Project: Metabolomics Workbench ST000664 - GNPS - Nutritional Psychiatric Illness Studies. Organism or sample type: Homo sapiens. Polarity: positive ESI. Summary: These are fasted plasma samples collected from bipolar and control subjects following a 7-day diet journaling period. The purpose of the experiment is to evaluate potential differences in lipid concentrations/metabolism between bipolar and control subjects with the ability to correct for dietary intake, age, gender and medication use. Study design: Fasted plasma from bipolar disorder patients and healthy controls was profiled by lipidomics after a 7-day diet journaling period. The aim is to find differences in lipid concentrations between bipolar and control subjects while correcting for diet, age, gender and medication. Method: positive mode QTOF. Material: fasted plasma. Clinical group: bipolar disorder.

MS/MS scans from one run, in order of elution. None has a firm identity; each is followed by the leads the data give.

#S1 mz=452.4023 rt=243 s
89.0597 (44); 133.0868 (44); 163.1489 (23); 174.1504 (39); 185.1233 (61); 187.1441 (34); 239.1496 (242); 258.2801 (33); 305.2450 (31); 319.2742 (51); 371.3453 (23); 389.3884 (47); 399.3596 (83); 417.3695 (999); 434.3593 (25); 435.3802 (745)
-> Neutral losses: NH3 to 435.3802, H2O + NH3 to 417.3695. No formula scored well. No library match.

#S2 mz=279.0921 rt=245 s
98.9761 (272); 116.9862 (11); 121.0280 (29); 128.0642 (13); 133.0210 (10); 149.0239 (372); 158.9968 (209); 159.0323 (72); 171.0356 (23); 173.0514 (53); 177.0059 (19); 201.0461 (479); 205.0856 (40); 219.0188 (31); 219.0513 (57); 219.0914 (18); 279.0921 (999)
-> [M+H]+ of C18H15OP: Triphenylphosphine oxide, O=P(c1ccccc1)(c1ccccc1)c1ccccc1, or an isomer much like it.

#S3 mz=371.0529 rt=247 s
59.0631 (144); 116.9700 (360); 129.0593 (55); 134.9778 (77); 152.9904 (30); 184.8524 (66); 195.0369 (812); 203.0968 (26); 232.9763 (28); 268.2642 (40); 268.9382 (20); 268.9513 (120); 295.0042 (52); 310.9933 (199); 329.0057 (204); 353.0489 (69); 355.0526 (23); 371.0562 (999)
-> Likely metal adduct ion. Estimated probability 0.78.

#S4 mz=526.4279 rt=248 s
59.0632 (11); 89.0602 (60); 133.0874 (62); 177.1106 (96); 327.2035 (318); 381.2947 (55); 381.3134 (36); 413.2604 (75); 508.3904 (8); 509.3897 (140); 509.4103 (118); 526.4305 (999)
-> Ion formula C27H60NO8+; adduct and structure open. This scan alone may not settle the call.

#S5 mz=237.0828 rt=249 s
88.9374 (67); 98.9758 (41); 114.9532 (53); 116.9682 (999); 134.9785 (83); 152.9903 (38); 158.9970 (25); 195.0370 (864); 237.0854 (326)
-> Likely calcium adduct ion: CaC8H21O3S+. Estimated probability 0.93.

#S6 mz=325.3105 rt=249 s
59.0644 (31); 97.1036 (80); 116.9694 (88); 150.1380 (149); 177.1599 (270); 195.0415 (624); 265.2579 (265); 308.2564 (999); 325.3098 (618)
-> Ion formula probably C21H41O2+. This scan alone may not settle the call. Much of the strong signal is not assigned to this ion.

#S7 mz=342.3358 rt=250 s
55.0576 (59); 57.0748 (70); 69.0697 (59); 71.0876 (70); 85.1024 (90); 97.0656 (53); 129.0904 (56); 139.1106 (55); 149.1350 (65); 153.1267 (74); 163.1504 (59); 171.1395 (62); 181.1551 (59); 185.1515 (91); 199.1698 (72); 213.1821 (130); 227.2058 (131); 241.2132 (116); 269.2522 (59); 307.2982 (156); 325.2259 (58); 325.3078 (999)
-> Ion formula C21H44NO2+; adduct and structure open. This scan alone may not settle the call.

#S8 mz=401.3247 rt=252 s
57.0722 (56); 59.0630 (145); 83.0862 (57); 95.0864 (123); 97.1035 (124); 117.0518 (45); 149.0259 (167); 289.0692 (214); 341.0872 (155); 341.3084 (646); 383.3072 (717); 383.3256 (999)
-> Ion formula probably C23H45O5+. This scan alone may not settle the call.
